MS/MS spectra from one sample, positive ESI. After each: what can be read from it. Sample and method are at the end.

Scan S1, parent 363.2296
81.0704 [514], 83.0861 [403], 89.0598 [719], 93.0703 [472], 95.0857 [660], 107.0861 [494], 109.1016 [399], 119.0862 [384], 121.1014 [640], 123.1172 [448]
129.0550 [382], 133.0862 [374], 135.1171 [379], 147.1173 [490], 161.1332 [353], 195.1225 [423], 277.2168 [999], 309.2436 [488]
Fragments with one fitting formula: 147.1173 C11H15+, 135.1171 C10H15+, 133.0862 C6H13O3+, 129.0550 C6H9O3+, 123.1172 C9H15+, 121.1014 C9H13+, 109.1016 C8H13+, 107.0861 C8H11+, 95.0857 C7H11+, 93.0703 C7H9+, 89.0598 C4H9O2+, 83.0861 C6H11+, 81.0704 C6H9+. Ranked ion formulas (unconfirmed): C18H36O5P+, score 0.49. It comes off at 628 s.

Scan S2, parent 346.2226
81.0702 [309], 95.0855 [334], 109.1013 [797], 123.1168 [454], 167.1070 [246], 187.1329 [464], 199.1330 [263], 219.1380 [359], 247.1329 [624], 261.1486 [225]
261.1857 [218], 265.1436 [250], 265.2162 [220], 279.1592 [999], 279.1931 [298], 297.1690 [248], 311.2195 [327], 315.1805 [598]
Best ion formula, uncertain: C17H32NO6+. Confidence 0.54. It comes off at 545 s.
Annotated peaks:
  81.0702 C6H9+
  95.0855 C7H11+
  109.1013 C8H13+
  123.1168 C9H15+
  167.1070 C10H15O2+
  187.1329 C10H19O3+
  199.1330 C11H19O3+
  219.1380 C14H19O2+
  247.1329 C15H19O3+
  261.1486 C16H21O3+
  265.1436 C15H21O4+
  279.1592 C16H23O4+
  297.1690 C16H25O5+
  315.1805 C16H27O6+

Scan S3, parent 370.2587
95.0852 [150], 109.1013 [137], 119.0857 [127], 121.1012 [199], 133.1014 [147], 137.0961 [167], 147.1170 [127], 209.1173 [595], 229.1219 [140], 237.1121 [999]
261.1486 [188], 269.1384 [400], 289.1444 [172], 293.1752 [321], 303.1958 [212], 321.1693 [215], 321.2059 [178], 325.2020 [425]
Best ion formula, uncertain: C20H36NO5+. Confidence 0.89. It comes off at 577 s.
Annotated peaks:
  95.0852 C7H11+
  109.1013 C8H13+
  119.0857 C9H11+
  121.1012 C9H13+
  133.1014 C10H13+
  137.0961 C9H13O+
  147.1170 C11H15+
  209.1173 C12H17O3+
  269.1384 C14H21O5+
  293.1752 C17H25O4+
  303.1958 C19H27O3+
  321.2059 C19H29O4+
  325.2020 C18H29O5+

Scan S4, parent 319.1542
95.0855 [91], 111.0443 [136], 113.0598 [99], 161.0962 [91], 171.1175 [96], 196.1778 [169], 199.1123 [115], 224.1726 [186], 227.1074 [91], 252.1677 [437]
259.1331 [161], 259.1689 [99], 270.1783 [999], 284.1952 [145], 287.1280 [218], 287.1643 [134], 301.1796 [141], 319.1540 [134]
Best ion formula, uncertain: C18H23O5+. Much of the strong signal is not assigned to this ion. It comes off at 529 s.

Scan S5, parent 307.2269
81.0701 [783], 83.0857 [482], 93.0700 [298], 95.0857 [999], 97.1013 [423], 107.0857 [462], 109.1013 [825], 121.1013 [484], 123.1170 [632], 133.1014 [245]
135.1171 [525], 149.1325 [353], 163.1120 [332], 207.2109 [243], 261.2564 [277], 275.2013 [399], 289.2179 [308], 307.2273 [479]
The ion is C19H31O3+. This scan alone may not settle the call. Confidence 0.92. It comes off at 594 s.
Annotated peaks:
  81.0701 C6H9+
  83.0857 C6H11+
  93.0700 C7H9+
  95.0857 C7H11+
  97.1013 C7H13+
  107.0857 C8H11+
  109.1013 C8H13+
  121.1013 C9H13+
  123.1170 C9H15+
  133.1014 C10H13+
  135.1171 C10H15+
  149.1325 C11H17+
  163.1120 C11H15O+
  207.2109 C15H27+
  275.2013 C18H27O2+
  307.2273 precursor

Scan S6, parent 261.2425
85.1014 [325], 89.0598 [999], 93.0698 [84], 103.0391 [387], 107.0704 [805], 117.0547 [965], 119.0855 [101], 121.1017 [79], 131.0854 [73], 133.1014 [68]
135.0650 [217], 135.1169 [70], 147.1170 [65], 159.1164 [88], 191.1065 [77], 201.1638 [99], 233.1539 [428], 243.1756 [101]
Best ion formula, uncertain: C15H33O3+. This spectrum alone may not be enough to confirm it. It comes off at 617 s.

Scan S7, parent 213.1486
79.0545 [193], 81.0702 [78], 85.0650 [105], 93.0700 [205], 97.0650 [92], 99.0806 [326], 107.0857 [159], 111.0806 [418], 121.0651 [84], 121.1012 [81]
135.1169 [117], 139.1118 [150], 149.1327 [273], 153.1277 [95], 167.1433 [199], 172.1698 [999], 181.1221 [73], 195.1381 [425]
C12H21O3+; most likely C12H20O3 as [M+H]+. No structure assigned. Confidence 0.92. It comes off at 480 s.
Annotated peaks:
  79.0545 C6H7+
  81.0702 C6H9+
  85.0650 C5H9O+
  93.0700 C7H9+
  97.0650 C6H9O+
  99.0806 C6H11O+
  107.0857 C8H11+
  111.0806 C7H11O+
  121.1012 C9H13+
  135.1169 C10H15+
  139.1118 C9H15O+
  149.1327 C11H17+
  153.1277 C10H17O+
  167.1433 C11H19O+
  181.1221 C11H17O2+
  195.1381 C12H19O2+

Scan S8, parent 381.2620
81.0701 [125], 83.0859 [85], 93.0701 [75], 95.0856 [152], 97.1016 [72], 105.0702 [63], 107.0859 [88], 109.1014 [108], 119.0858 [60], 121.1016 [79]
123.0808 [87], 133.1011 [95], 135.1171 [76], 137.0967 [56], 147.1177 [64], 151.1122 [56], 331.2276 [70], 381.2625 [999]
C22H37O5+; most likely C22H36O5 as [M+H]+. No structure assigned. Confidence 0.71. It comes off at 604 s.
Annotated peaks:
  81.0701 C6H9+
  83.0859 C6H11+
  93.0701 C7H9+
  95.0856 C7H11+
  97.1016 C7H13+
  105.0702 C8H9+
  107.0859 C8H11+
  109.1014 C8H13+
  119.0858 C9H11+
  121.1016 C9H13+
  123.0808 C8H11O+
  133.1011 C10H13+
  135.1171 C10H15+
  137.0967 C9H13O+
  147.1177 C11H15+
  151.1122 C10H15O+
  331.2276 C21H31O3+
  381.2625 precursor

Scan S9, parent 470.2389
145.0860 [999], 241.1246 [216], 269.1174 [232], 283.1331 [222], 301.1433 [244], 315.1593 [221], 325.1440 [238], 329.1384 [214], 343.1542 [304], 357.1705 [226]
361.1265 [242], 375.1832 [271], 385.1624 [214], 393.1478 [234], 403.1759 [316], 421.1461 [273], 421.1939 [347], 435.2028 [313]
C23H36NO9+; most likely C23H32O9 as [M+NH4]+. No structure assigned. This scan alone may not settle the call. Confidence 0.92. It comes off at 489 s.
Annotated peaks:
  145.0860 C7H13O3+
  325.1440 C20H21O4+
  343.1542 C20H23O5+
  357.1705 C21H25O5+
  403.1759 C22H27O7+
  435.2028 C23H31O8+

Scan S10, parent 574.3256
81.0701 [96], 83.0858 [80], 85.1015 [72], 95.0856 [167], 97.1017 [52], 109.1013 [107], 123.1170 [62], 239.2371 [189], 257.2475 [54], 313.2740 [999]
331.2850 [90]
Tentatively the lipid SQMG 16:0 (C25H48O11S, [M+NH4]+). Confidence 0.59. It comes off at 638 s.
Annotated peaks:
  81.0701 C6H9+
  83.0858 C6H11+
  85.1015 C6H13+
  95.0856 C7H11+
  97.1017 C7H13+
  109.1013 C8H13+
  123.1170 C9H15+
  239.2371 C16H31O+
  257.2475 C16H33O2+
  313.2740 C19H37O3+
  331.2850 C19H39O4+

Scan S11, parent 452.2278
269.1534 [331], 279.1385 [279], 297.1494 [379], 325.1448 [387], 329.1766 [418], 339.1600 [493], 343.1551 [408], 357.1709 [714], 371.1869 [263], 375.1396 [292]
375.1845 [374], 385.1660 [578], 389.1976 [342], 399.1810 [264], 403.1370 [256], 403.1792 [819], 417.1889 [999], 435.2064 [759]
C23H34NO8+; most likely C23H30O8 as [M+NH4]+. No structure assigned. It comes off at 470 s.

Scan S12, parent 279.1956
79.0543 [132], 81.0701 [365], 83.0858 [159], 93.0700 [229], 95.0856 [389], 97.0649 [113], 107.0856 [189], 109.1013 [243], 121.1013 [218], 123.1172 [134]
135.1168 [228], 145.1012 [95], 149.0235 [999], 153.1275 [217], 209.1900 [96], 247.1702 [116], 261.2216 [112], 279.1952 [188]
The ion is C17H27O3+. Confidence 0.99. It comes off at 619 s.
Annotated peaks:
  79.0543 C6H7+
  81.0701 C6H9+
  83.0858 C6H11+
  93.0700 C7H9+
  95.0856 C7H11+
  97.0649 C6H9O+
  107.0856 C8H11+
  109.1013 C8H13+
  121.1013 C9H13+
  123.1172 C9H15+
  135.1168 C10H15+
  145.1012 C11H13+
  153.1275 C10H17O+
  209.1900 C14H25O+
  247.1702 C16H23O2+
  279.1952 precursor

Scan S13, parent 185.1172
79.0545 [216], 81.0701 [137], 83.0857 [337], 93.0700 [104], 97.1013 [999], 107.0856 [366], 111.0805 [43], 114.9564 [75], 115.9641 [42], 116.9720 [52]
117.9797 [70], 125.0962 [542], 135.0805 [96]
Tentatively COC(=O)CCCCCCCC(=O)O (C10H18O4, [M+H-H2O]+). Confidence 0.60. It comes off at 524 s.
Annotated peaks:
  79.0545 C6H7+
  81.0701 C6H9+
  83.0857 C6H11+
  93.0700 C7H9+
  97.1013 C7H13+
  107.0856 C8H11+
  111.0805 C7H11O+
  125.0962 C8H13O+
  135.0805 C9H11O+
Chance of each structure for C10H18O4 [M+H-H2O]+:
  COC(=O)CCCCCCCC(=O)O 0.60
  Sebacic acid, O=C(O)CCCCCCCCC(=O)O 0.06
  other 0.34

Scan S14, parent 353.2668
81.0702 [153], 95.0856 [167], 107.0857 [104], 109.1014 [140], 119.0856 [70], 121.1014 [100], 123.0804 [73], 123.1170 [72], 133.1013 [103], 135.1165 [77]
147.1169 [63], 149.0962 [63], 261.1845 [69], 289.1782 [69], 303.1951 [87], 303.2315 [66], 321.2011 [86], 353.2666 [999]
Fragments with one fitting formula: 149.0962 C10H13O+, 147.1169 C11H15+, 133.1013 C10H13+, 123.1170 C9H15+, 123.0804 C8H11O+, 121.1014 C9H13+, 119.0856 C9H11+, 109.1014 C8H13+, 107.0857 C8H11+, 95.0856 C7H11+, 81.0702 C6H9+. It comes off at 612 s.

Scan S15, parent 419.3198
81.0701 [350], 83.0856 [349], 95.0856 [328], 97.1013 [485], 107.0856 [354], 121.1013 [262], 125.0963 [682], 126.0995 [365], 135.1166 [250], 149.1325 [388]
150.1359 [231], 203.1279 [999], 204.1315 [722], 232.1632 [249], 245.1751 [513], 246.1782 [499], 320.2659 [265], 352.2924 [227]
C22H44NO6+; most likely C22H40O6 as [M+NH4]+. No structure assigned. The selected precursor is its M+1 isotope peak. Confidence 0.81. It comes off at 656 s.

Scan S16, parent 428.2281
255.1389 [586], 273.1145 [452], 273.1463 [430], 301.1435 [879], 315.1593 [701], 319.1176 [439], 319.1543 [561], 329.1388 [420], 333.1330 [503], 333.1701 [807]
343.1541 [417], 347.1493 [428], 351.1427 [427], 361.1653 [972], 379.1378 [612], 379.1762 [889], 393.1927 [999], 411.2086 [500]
C21H34NO8+; most likely C21H30O8 as [M+NH4]+. No structure assigned. Confidence 0.97. It comes off at 465 s.
Annotated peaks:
  301.1435 C18H21O4+
  315.1593 C19H23O4+
  319.1543 C18H23O5+
  329.1388 C19H21O5+
  333.1330 C18H21O6+
  333.1701 C19H25O5+
  343.1541 C20H23O5+
  347.1493 C19H23O6+
  361.1653 C20H25O6+
  379.1762 C20H27O7+

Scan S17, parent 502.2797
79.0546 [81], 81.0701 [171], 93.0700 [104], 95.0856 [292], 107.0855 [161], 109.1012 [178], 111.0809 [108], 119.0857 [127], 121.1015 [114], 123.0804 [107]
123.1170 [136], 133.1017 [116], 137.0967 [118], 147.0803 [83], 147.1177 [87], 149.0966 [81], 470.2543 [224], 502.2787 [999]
Best ion formula, uncertain: C28H40NO7+. Confidence 0.57. It comes off at 636 s.
Annotated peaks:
  79.0546 C6H7+
  81.0701 C6H9+
  93.0700 C7H9+
  95.0856 C7H11+
  107.0855 C8H11+
  109.1012 C8H13+
  111.0809 C7H11O+
  119.0857 C9H11+
  121.1015 C9H13+
  123.0804 C8H11O+
  123.1170 C9H15+
  133.1017 C10H13+
  137.0967 C9H13O+
  147.0803 C10H11O+
  147.1177 C11H15+
  149.0966 C10H13O+
  470.2543 C27H36NO6+
  502.2787 precursor

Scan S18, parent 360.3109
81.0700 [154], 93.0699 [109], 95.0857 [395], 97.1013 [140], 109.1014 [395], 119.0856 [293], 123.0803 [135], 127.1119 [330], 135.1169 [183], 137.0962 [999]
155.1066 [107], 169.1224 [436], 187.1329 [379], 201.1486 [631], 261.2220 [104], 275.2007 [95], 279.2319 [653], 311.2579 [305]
C20H42NO4+; most likely C20H38O4 as [M+NH4]+. No structure assigned. Confidence 0.85. It comes off at 655 s.
Annotated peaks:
  81.0700 C6H9+
  93.0699 C7H9+
  95.0857 C7H11+
  97.1013 C7H13+
  109.1014 C8H13+
  119.0856 C9H11+
  123.0803 C8H11O+
  127.1119 C8H15O+
  135.1169 C10H15+
  137.0962 C9H13O+
  155.1066 C9H15O2+
  169.1224 C10H17O2+
  187.1329 C10H19O3+
  201.1486 C11H21O3+
  261.2220 C18H29O+
  279.2319 C18H31O2+
  311.2579 C19H35O3+

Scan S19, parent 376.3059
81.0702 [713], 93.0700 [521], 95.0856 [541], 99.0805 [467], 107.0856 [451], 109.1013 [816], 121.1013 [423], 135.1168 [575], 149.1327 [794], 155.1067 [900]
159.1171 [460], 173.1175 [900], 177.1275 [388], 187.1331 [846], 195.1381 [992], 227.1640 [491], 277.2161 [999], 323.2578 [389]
C20H42NO5+; most likely C20H38O5 as [M+NH4]+. No structure assigned. Confidence 0.86. It comes off at 568 s.
Annotated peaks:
  81.0702 C6H9+
  93.0700 C7H9+
  95.0856 C7H11+
  99.0805 C6H11O+
  107.0856 C8H11+
  109.1013 C8H13+
  121.1013 C9H13+
  135.1168 C10H15+
  149.1327 C11H17+
  155.1067 C9H15O2+
  159.1171 C12H15+
  173.1175 C9H17O3+
  177.1275 C12H17O+
  187.1331 C10H19O3+
  195.1381 C12H19O2+
  277.2161 C18H29O2+
  323.2578 C20H35O3+

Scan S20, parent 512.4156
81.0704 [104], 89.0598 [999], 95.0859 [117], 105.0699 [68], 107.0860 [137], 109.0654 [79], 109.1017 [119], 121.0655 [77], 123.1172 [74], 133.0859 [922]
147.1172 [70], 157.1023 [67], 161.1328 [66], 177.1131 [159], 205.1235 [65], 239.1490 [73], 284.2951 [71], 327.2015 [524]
C26H58NO8+; most likely C26H54O8 as [M+NH4]+. No structure assigned. Confidence 0.90. It comes off at 627 s.
Annotated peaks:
  81.0704 C6H9+
  89.0598 C4H9O2+
  95.0859 C7H11+
  105.0699 C8H9+
  107.0860 C8H11+
  109.0654 C7H9O+
  109.1017 C8H13+
  121.0655 C8H9O+
  123.1172 C9H15+
  133.0859 C6H13O3+
  147.1172 C11H15+
  157.1023 C12H13+
  161.1328 C12H17+
  177.1131 C8H17O4+
  239.1490 C10H23O6+
  327.2015 C14H31O8+
Chance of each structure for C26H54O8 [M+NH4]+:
  Dodecylheptaglycol, CCCCCCCCCCCCOCCOCCOCCOCCOCCOCCOCCO 0.30
  CCCCCCCCCCC(C)OCCOCCOCCOCCOCCOCCOCCO (in silico) 0.05
  other 0.65

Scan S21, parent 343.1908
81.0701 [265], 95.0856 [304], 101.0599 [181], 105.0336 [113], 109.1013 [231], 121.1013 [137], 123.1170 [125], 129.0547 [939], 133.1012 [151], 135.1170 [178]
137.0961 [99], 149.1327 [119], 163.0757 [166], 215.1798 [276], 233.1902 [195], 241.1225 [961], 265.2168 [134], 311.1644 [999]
C21H27O4+; most likely C21H26O4 as [M+H]+. No structure assigned. Confidence 0.89. It comes off at 608 s.
Annotated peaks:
  81.0701 C6H9+
  95.0856 C7H11+
  101.0599 C5H9O2+
  105.0336 C7H5O+
  109.1013 C8H13+
  121.1013 C9H13+
  123.1170 C9H15+
  129.0547 C6H9O3+
  133.1012 C10H13+
  135.1170 C10H15+
  137.0961 C9H13O+
  149.1327 C11H17+
  163.0757 C10H11O2+
  215.1798 C16H23+
  241.1225 C16H17O2+
  311.1644 C20H23O3+

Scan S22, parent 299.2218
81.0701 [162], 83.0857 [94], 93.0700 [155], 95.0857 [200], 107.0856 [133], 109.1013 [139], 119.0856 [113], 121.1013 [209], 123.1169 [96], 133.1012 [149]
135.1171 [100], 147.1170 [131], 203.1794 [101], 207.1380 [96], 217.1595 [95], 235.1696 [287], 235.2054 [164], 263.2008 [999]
The ion is C17H31O4+. Confidence 1.00. It comes off at 558 s.
Annotated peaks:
  81.0701 C6H9+
  83.0857 C6H11+
  93.0700 C7H9+
  95.0857 C7H11+
  107.0856 C8H11+
  109.1013 C8H13+
  119.0856 C9H11+
  121.1013 C9H13+
  123.1169 C9H15+
  133.1012 C10H13+
  135.1171 C10H15+
  147.1170 C11H15+
  203.1794 C15H23+
  217.1595 C15H21O+
  235.1696 C15H23O2+
  235.2054 C16H27O+
  263.2008 C17H27O2+

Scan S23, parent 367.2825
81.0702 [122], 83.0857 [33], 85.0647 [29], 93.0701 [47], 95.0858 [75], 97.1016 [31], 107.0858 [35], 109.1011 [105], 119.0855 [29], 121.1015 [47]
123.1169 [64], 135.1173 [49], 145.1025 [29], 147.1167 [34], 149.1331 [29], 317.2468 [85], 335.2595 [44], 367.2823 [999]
Best ion formula, uncertain: C20H40NaO4+. This ion alone may not settle the call. Confidence 0.74. It comes off at 657 s.
Annotated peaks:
  81.0702 C6H9+
  83.0857 C6H11+
  85.0647 C5H9O+
  93.0701 C7H9+
  95.0858 C7H11+
  97.1016 C7H13+
  107.0858 C8H11+
  109.1011 C8H13+
  119.0855 C9H11+
  121.1015 C9H13+
  123.1169 C9H15+
  135.1173 C10H15+
  147.1167 C11H15+
  149.1331 C11H17+
  367.2823 precursor

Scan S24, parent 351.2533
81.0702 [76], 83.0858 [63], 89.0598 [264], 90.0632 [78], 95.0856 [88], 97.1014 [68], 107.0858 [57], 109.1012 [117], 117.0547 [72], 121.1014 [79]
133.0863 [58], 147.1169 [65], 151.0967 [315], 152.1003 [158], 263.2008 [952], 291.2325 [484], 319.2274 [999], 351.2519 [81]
C21H35O4+; most likely C21H34O4 as [M+H]+. No structure assigned. Confidence 0.87. It comes off at 650 s.
Annotated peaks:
  81.0702 C6H9+
  83.0858 C6H11+
  95.0856 C7H11+
  97.1014 C7H13+
  107.0858 C8H11+
  109.1012 C8H13+
  117.0547 C5H9O3+
  121.1014 C9H13+
  147.1169 C11H15+
  151.0967 C6H15O4+
  263.2008 C17H27O2+
  291.2325 C19H31O2+
  319.2274 C20H31O3+
  351.2519 precursor

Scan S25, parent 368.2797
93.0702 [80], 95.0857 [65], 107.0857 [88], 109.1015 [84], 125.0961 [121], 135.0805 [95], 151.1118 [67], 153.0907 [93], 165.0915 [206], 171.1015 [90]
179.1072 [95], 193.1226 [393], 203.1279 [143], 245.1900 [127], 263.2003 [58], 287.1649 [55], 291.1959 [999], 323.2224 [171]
C21H38NO4+; most likely C21H34O4 as [M+NH4]+. No structure assigned. Confidence 0.81. It comes off at 632 s.
Annotated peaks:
  93.0702 C7H9+
  95.0857 C7H11+
  107.0857 C8H11+
  109.1015 C8H13+
  125.0961 C8H13O+
  135.0805 C9H11O+
  151.1118 C10H15O+
  153.0907 C9H13O2+
  165.0915 C10H13O2+
  171.1015 C9H15O3+
  179.1072 C11H15O2+
  193.1226 C12H17O2+
  203.1279 C10H19O4+
  263.2003 C17H27O2+
  291.1959 C18H27O3+
  323.2224 C19H31O4+

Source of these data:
Mass spectrometer: Q Exactive
Preparation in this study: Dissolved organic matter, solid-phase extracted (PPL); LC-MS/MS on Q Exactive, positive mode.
Material: dissolved organic matter
Method: Q Exactive, positive mode, MS2
Project: DOM Interlab-LCMS Lab1
MassIVE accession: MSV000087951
